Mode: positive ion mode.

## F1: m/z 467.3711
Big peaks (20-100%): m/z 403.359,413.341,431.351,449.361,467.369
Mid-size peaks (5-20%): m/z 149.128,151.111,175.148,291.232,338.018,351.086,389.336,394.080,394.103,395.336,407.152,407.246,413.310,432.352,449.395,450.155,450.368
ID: Losses from the precursor: H2O to 449.361, 2 H2O to 431.351, 3 H2O to 413.341. Formula candidates: C28H51O5+ (score 0.93, explains 49%). Assuming C28H51O5+: main product ions: 449.361 C28H49O4+, 431.351 C28H47O3+, 413.341 C28H45O2+, 403.359 C27H47O2+, 291.232 C19H31O2+, 175.148 C13H19+, 151.111 C10H15O+. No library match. Observed at 51 s.

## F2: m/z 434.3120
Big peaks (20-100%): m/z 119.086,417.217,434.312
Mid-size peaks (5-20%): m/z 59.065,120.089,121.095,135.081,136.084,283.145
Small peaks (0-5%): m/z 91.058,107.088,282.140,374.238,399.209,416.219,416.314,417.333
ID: Low-mass fragments fit 135.081 C9H11O+, 119.086 C9H11+. Formula: undetermined. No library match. Observed at 34 s.

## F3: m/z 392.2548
Big peaks (20-100%): m/z 149.021,308.197 [C16H26N3O3+ (C5H8O lost)],374.241,392.254 [C21H34N3O4+ precursor]
Mid-size peaks (5-20%): m/z 150.025,207.113 [C11H15N2O2+],224.144,374.266
Small peaks (0-5%): m/z 57.077,98.983,124.038,157.098 [C7H13N2O2+],167.031,168.038,208.949,234.128,271.934,280.152,318.922,332.039,356.291,357.229
ID: C21H34N3O4+; most likely C21H33N3O4 as [M+H]+. No structure assigned. Likely class: Benzene and substituted derivatives. This scan alone may not settle the call. Observed at 47 s.

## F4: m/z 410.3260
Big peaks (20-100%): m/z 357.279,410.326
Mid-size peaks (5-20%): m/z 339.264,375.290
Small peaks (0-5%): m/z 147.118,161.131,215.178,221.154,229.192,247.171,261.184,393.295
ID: Losses from the precursor: H2O + NH3 to 375.290. Formula candidates: C24H44NO4+ (score 0.78, explains 45%). Assuming C24H44NO4+: peaks explained: 375.290 C24H39O3+, 357.279 C24H37O2+. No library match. Observed at 37 s.

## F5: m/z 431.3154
Big peaks (20-100%): m/z 395.296 [C27H39O2+ (2 H2O lost)],431.317 [C27H43O4+ precursor]
Mid-size peaks (5-20%): m/z 367.302,377.280,413.304 [C27H41O3+ (H2O lost)]
Small peaks (0-5%): m/z 97.064 [C6H9O+],98.983,133.099,135.117 [C10H15+],147.116 [C11H15+],149.095 [C10H13O+],177.127 [C12H17O+],208.950,211.159,213.169,245.156,269.193,320.916,355.263 [C24H35O2+ (C3H8O2 lost)],367.326,378.312,414.205
ID: Ion formula C27H43O4+; adduct and structure open. This scan alone may not settle the call. Observed at 40 s.

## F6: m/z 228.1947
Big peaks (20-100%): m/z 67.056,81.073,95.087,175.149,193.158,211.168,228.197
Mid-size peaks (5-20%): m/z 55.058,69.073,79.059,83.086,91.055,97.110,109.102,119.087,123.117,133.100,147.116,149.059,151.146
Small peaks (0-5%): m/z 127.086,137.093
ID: Ion formula C13H26NO2+; adduct and structure open. Observed at 33 s.

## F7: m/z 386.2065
Big peaks (20-100%): m/z 313.121 [C15H22O5P+ (C4H11N lost)],369.182 [C19H30O5P+ (NH3 lost)],386.208 [C19H33NO5P+ precursor]
Mid-size peaks (5-20%): m/z 83.050,175.016 [C6H8O4P+],257.056 [C11H14O5P+]
Small peaks (0-5%): m/z 227.055,333.267,333.324,368.314,369.226,369.302,369.320
ID: Best ion formula, uncertain: C19H33NO5P+. Observed at 47 s.

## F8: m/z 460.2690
Big peaks (20-100%): m/z 119.086 [C9H11+],415.212 [C24H31O6+ (C2H7N lost)],460.269 [C26H38NO6+ precursor]
Mid-size peaks (5-20%): m/z 135.081 [C9H11O+],281.137 [C15H21O5+]
Small peaks (0-5%): m/z 74.095,107.087,147.073,295.122,331.129,363.308,387.199,397.323,407.322,418.210,443.195
ID: Best ion formula, uncertain: C26H38NO6+. Observed at 42 s.

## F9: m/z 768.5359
Big peaks (20-100%): m/z 376.259 [C21H34N3O3+],393.286 [C21H37N4O3+],768.537 [C42H70N7O6+ precursor]
Mid-size peaks (5-20%): m/z 751.508 [C42H67N6O6+ (NH3 lost)]
ID: Best ion formula, uncertain: C42H70N7O6+. Another ion of the same compound would help confirm this. Observed at 35 s.

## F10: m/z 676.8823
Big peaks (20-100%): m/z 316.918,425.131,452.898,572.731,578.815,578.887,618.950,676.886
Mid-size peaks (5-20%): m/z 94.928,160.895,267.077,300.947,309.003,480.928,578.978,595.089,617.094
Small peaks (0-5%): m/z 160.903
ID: Reads as inorganic or metal-containing ion. Observed at 28 s.

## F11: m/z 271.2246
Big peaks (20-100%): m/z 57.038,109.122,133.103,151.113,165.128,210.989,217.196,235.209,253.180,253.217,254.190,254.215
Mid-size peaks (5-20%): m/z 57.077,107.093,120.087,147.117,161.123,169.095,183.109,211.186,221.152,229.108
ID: Best ion formula, uncertain: C16H31O3+. This scan alone may not settle the call. Observed at 44 s.

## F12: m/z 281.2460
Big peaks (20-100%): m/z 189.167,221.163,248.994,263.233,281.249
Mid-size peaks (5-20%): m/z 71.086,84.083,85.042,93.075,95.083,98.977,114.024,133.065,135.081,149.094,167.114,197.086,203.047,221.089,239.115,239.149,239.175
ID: Low-mass fragments fit 71.086 C5H11+. Formula: undetermined. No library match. Observed at 54 s.

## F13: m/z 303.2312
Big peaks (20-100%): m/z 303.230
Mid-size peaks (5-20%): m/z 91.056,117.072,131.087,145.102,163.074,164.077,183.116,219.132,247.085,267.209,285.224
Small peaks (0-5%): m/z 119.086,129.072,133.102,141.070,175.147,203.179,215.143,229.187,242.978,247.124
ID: Ion formula C20H31O2+; adduct and structure open. Observed at 49 s.

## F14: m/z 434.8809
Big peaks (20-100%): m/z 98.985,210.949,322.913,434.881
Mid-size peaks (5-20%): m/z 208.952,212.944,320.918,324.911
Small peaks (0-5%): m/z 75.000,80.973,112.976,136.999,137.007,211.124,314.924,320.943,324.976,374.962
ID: Reads as inorganic or metal-containing ion. Observed at 47 s.

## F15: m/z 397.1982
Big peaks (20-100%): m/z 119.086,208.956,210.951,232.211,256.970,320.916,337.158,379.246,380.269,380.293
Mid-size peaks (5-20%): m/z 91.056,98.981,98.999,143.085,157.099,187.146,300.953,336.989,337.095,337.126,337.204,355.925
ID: Low-mass fragments fit 143.085 C11H11+, 119.086 C9H11+. Formula: undetermined. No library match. Observed at 39 s.

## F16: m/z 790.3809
Big peaks (20-100%): m/z 414.215,415.217 [C17H35O11+]
Mid-size peaks (5-20%): m/z 387.182 [C22H27O6+],404.205 [C22H30NO6+]
Small peaks (0-5%): m/z 790.380 [C44H56NO12+ precursor]
ID: Best ion formula, uncertain: C44H56NO12+. Another ion of the same compound would help confirm this. Observed at 36 s.

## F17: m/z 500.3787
Big peaks (20-100%): m/z 483.354 [C24H51O9+ (NH3 lost)],500.379 [C24H54NO9+ precursor]
Mid-size peaks (5-20%): m/z 59.053,117.091 [C6H13O2+],175.133 [C9H19O3+],233.174 [C12H25O4+],291.214,465.347
Small peaks (0-5%): m/z 57.038,115.076,251.193,279.229,349.264,368.007,387.166,387.311 [C22H43O5+],401.348,405.346,407.302,429.333,447.347,465.245
ID: [M+NH4]+ of C24H50O9; a weak lead is PPG (8), CC(O)COC(C)COC(C)COC(C)COC(C)COC(C)COC(C)COC(C)CO or something close to it. Likely class: Organooxygen compounds. Observed at 33 s.
Chance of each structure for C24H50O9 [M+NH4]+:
  0.19 PPG (8), CC(O)COC(C)COC(C)COC(C)COC(C)COC(C)COC(C)COC(C)CO
  0.07 CC(O)COC(C)COC(C)COC(C)COCC(C)OCC(C)OCC(C)OCC(C)O
  0.06 OCCCOCCCOCCCOCCCOCCCOCCCOCCCOCCCO
  0.68 none of these

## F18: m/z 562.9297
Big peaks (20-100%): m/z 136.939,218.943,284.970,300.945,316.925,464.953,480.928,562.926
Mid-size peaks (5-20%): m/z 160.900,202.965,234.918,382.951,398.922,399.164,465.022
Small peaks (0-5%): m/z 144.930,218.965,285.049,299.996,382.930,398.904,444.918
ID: Reads as inorganic or metal-containing ion. Observed at 27 s.

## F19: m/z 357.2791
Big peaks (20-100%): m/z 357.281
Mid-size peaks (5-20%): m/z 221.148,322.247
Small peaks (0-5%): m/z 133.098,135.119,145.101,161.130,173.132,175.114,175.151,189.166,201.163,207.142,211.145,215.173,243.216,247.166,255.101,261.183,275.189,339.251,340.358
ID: Best ion formula, uncertain: C24H37O2+. Observed at 34 s.

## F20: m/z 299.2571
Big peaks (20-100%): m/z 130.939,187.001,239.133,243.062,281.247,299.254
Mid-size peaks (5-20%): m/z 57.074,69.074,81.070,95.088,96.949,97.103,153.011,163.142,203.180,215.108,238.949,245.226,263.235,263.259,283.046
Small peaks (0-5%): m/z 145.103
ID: C18H35O3+; most likely C18H34O3 as [M+H]+. No structure assigned. Observed at 54 s.

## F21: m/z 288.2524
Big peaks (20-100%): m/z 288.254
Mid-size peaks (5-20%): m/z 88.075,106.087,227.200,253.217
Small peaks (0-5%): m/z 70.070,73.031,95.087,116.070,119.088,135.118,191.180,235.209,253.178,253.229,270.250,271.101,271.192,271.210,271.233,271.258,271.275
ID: Ion formula C16H34NO3+; adduct and structure open. This scan alone may not settle the call. Observed at 54 s.

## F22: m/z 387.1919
Big peaks (20-100%): m/z 175.014,331.130 [C17H19N2O5+ (C4H8 lost)],387.193 [C21H27N2O5+ precursor]
Mid-size peaks (5-20%): m/z 231.077 [C12H11N2O3+],275.069
Small peaks (0-5%): m/z 105.069,227.046,314.124,370.189
ID: Best ion formula, uncertain: C21H27N2O5+. This scan alone may not settle the call. Observed at 47 s.

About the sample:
Species named by the depositors: Homo sapiens
Dataset: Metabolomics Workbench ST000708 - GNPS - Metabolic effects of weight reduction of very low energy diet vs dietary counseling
